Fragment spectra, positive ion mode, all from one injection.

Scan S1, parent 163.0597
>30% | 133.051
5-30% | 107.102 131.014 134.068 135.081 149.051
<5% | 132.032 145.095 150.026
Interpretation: Tentative composition C6H11O5+. Retention 10.6 min.

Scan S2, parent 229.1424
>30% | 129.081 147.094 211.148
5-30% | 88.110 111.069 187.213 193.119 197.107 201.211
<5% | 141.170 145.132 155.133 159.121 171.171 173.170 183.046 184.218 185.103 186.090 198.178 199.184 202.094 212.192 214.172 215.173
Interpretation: Tentative composition C12H21O4+. A better scan would help confirm this. Some main peaks are unassigned, so the spectrum may be mixed. Retention 10.6 min.

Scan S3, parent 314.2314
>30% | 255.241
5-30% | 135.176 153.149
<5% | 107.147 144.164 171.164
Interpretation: Tentative composition C17H32NO4+. A better scan would help confirm this. Some main peaks are unassigned, so the spectrum may be mixed. Retention 10.7 min.

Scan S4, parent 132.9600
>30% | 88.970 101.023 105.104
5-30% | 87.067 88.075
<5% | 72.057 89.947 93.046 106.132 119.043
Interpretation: Reads as inorganic or metal-containing ion. A better scan would help confirm this. Retention 10.7 min.

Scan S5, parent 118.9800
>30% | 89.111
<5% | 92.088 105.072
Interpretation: Reads as inorganic or metal-containing ion. A better scan would help confirm this. Retention 10.7 min.

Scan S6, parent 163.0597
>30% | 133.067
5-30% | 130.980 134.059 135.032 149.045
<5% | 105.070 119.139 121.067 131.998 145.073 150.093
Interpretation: Tentative composition C6H11O5+. A better scan would help confirm this. Some main peaks are unassigned, so the spectrum may be mixed. Retention 10.7 min.

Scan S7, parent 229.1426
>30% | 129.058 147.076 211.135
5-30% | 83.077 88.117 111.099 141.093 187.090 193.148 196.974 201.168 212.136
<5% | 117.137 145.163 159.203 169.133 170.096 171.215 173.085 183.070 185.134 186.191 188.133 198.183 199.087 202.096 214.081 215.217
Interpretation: Ion C12H21O4+, likely [M+H]+ of C12H20O4; structure open. Retention 10.7 min.

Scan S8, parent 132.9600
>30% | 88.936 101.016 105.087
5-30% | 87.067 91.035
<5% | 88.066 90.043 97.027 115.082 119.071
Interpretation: Reads as inorganic or metal-containing ion. A better scan would help confirm this. Retention 10.7 min.

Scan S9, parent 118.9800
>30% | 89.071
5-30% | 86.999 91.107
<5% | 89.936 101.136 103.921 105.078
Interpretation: Reads as inorganic or metal-containing ion. A better scan would help confirm this. Retention 10.7 min.

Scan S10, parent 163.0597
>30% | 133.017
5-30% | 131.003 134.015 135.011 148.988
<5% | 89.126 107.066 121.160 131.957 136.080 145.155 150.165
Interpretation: Tentative composition C6H11O5+. A better scan would help confirm this. Some main peaks are unassigned, so the spectrum may be mixed. Retention 10.7 min.

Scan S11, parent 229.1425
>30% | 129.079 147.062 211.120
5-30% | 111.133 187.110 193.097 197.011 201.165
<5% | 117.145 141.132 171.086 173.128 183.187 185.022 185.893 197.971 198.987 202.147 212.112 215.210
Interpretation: Tentative composition C12H21O4+. A better scan would help confirm this. Some main peaks are unassigned, so the spectrum may be mixed. Retention 10.7 min.

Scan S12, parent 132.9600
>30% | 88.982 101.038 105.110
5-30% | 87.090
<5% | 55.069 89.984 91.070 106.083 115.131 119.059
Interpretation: Reads as inorganic or metal-containing ion. A better scan would help confirm this. Retention 10.7 min.

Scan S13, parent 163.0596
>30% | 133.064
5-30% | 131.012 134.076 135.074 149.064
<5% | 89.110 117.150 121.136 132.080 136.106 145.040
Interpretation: Tentative composition C6H11O5+. A better scan would help confirm this. Some main peaks are unassigned, so the spectrum may be mixed. Retention 10.7 min.

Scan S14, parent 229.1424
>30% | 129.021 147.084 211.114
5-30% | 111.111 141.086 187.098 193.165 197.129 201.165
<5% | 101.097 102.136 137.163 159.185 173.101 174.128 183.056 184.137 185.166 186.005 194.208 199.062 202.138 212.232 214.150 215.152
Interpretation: Tentative composition C12H21O4+. A better scan would help confirm this. Some main peaks are unassigned, so the spectrum may be mixed. Retention 10.7 min.

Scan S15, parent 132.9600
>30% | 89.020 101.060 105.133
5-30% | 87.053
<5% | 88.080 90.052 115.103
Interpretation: Reads as inorganic or metal-containing ion. A better scan would help confirm this. Retention 10.7 min.

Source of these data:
Source: Homo sapiens
Acquired on: LTQ Orbitrap Velos (Thermo Scientific)
Material: maternal plasma
Project: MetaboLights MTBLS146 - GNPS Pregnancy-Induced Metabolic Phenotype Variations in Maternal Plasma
